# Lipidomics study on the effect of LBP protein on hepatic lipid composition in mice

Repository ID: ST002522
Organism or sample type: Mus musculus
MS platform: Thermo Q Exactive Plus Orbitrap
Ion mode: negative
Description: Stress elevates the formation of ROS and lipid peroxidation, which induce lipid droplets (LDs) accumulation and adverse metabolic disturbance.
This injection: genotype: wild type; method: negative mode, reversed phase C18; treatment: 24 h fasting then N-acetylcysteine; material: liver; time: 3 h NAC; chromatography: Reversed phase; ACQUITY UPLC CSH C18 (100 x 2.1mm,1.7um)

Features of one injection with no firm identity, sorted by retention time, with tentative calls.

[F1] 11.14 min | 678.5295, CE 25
S (50-100%): [112.9846 [C2H2NaO4-]]
W (0-10%): [91.1166	149.8139	178.1377	213.8653	301.2351	375.7299	401.0184	513.9333	586.6584	632.5832]
Annotation: Best ion formula, uncertain: C38H73NNaO7-. This ion alone may not settle the call.

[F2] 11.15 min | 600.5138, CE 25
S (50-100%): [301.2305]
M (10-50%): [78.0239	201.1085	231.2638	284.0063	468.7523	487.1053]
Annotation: Ion formula C36H71ClNO3-; adduct and structure open. This ion alone may not settle the call.

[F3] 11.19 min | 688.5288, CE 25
S (50-100%): [241.2171 [C15H29O2-]	255.2322 [C16H31O2-]	688.5259 [C38H75NO7P- (precursor)]]
M (10-50%): [123.0115	269.2493 [C17H33O2-]	642.5815]
W (0-10%): [86.9540	127.0554 [C10H7-]	154.8446	222.0299	225.0979	301.2195	657.7569	678.2166]
Annotation: Probably PE O-33:1, C38H76NO7P, as [M-H]-.

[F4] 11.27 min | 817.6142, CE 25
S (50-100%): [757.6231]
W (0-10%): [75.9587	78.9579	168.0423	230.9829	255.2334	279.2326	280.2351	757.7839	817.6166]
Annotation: Best ion formula, uncertain: C45H87NO9P-. The selected precursor is its M+1 isotope peak.

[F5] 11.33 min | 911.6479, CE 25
S (50-100%): [112.9846 [C2H2NaO4-]]
M (10-50%): [783.6400 [C45H88N2O6P-]]
W (0-10%): [97.1214	144.8784	168.0430	181.8721	236.1725	279.2336	301.2342	313.3040	416.6525	448.1855	468.8018	474.3036	486.3348	776.5542	851.6376	854.8295]
Annotation: Best ion formula, uncertain: C48H93N2NaO10P-. This ion alone may not settle the call.

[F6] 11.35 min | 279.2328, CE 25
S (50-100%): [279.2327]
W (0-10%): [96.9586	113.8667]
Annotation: Best ion formula, uncertain: C18H31O2-. May be an in-source fragment.

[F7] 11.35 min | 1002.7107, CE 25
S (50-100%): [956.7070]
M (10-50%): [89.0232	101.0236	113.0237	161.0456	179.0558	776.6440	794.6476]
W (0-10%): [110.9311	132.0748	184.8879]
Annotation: Ion formula C54H100NO15-; adduct and structure open.

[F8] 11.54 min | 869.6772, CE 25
S (50-100%): [809.6543 [C47H90N2O6P- loss of C2H4O2]]
W (0-10%): [78.9580	89.9611	122.9854	168.0426 [C4H11NO4P-]	224.0976	301.1983	301.2340	303.2335]
Annotation: Best ion formula, uncertain: C49H94N2O8P-.

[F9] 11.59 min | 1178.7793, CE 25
S (50-100%): [1132.7705 [C60H110NO18- loss of CH2O2]]
M (10-50%): [89.0233	101.0234 [C4H5O3-]	113.0231	143.0341 [C6H7O4-]	161.0445 [C6H9O5-]	179.0555 [C6H11O6-]	221.0662 [C8H13O7-]	646.6160	808.6691]
W (0-10%): [119.0339	125.8636	131.0337	263.0776 [C10H15O8-]	301.2079	970.7198 [C54H100NO13-]	1132.4874]
Annotation: Tentatively iGb3Cer d18:1/24:1, CCCCCCCCC=CCCCCCCCCCCCCCC(=O)NC(COC1OC(CO)C(OC2OC(CO)C(O)C(OC3OC(CO)C(O)C(O)C3O)C2O)C(O)C1O)C(O)C=CCCCCCCCCCCCCC or a related isomer (C60H111NO18, [M+HCOO]-). Likely class: Sphingolipids.
Candidates for C60H111NO18 [M+HCOO]-, with the chance of each: CCCCCCCCC=CCCCCCCCCCCCCCC(=O)NC(COC1OC(CO)C(OC2OC(CO)C(OC3OC(CO)C(O)C(O)C3O)C(O)C2O)C(O)C1O)C(O)C=CCCCCCCCCCCCCC: 0.08 | iGb3Cer d18:1/24:1, CCCCCCCCC=CCCCCCCCCCCCCCC(=O)NC(COC1OC(CO)C(OC2OC(CO)C(O)C(OC3OC(CO)C(O)C(O)C3O)C2O)C(O)C1O)C(O)C=CCCCCCCCCCCCCC: 0.05 | other: 0.87

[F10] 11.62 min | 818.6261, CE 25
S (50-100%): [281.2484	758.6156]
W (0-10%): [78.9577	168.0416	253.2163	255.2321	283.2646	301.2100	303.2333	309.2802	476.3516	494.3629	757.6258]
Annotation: Ion formula C45H89NO9P-; adduct and structure open.

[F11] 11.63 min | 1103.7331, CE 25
S (50-100%): [279.2329 [C18H31O2-]	303.2325 [C20H31O2-]	327.2327 [C22H31O2-]]
M (10-50%): [283.2425 [C21H31-]	301.2331	1103.7340 [C66H104O11P- (precursor)]]
W (0-10%): [229.1946	255.1674	259.2418	451.3383	570.9801	832.5007]
Annotation: Ion C66H104O11P-, likely [M-H]- of C66H105O11P; structure open.
Candidates for C66H105O11P [M-H]-, with the chance of each: CCC=CCC=CCC=CCC=CCC=CCC=CCCC(=O)OC(COC(=O)CCCCCCC=CCC=CCC=CCC=CCC)COP(=O)(O)OCC(CO)OC(=O)CCCCCCCC=CCC=CCCCCC: 0.19 | CCC=CCC=CCC=CCC=CCC=CCC=CCCC(=O)OC(COC(=O)CCCCCCCC=CCC=CCCCCC)COP(=O)(O)OCC(CO)OC(=O)CCCCCCC=CCC=CCC=CCC=CCC: 0.17 | CCC=CCC=CCC=CCC=CCC=CCC=CCCC(=O)OCC(COP(=O)(O)OCC(CO)OC(=O)CCCCCCCC=CCC=CCCCCC)OC(=O)CCCCCCC=CCC=CCC=CCC=CCC: 0.15 | other: 0.49

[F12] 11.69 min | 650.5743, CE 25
S (50-100%): [604.5674 [C39H74NO3- loss of CH2O2]]
W (0-10%): [93.0886	100.0910	112.9851	223.2052	225.2700	301.2219	362.3451	574.5579 [C38H72NO2- loss of C2H4O3]	589.9988]
Annotation: Ion formula C40H76NO5-; adduct and structure open. Likely class: Sphingolipids. A better scan would help confirm this.

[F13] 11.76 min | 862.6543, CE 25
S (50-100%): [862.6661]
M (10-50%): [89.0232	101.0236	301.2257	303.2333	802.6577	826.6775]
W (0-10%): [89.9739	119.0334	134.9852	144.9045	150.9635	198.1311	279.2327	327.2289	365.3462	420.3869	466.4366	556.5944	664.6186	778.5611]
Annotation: Best ion formula, uncertain: C47H93NO10P-. A better scan would help confirm this.

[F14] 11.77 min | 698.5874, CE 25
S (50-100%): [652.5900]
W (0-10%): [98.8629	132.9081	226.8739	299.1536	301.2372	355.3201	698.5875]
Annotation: Reads as inorganic or metal-containing ion.

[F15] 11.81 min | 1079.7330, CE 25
S (50-100%): [279.2328 [C18H31O2-]]
M (10-50%): [283.2426 [C21H31-]	327.2334 [C22H31O2-]	1079.7357 [C64H104O11P- (precursor)]]
W (0-10%): [106.0155	144.9910	229.1964	301.2034	301.2361	303.2330	507.4469	510.4464	541.0765	577.6547	707.1272]
Annotation: Ion C64H104O11P-, likely [M-H]- of C64H105O11P; structure open. Likely class: Glycerophospholipids.
Candidates for C64H105O11P [M-H]-, with the chance of each: CCC=CCC=CCC=CCC=CCC=CCC=CCCC(=O)OC(COC(=O)CCCCCCCC=CCC=CCCCCC)COP(=O)(O)OCC(CO)OC(=O)CCCCCCCC=CCC=CCCCCC: 0.30 | CCC=CCC=CCC=CCC=CCC=CCC=CCCC(=O)OCC(COP(=O)(O)OCC(CO)OC(=O)CCCCCCCC=CCC=CCCCCC)OC(=O)CCCCCCCC=CCC=CCCCCC: 0.24 | other: 0.46
